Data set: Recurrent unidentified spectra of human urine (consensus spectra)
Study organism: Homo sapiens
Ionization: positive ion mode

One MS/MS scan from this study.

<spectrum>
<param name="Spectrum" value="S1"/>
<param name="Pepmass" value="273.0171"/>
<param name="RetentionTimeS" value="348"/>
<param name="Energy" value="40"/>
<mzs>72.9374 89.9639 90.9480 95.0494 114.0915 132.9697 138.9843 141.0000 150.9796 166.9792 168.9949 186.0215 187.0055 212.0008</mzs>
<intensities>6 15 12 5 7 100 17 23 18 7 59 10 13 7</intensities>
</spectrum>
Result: Likely iron adduct ion: FeC8H13N2O5+.
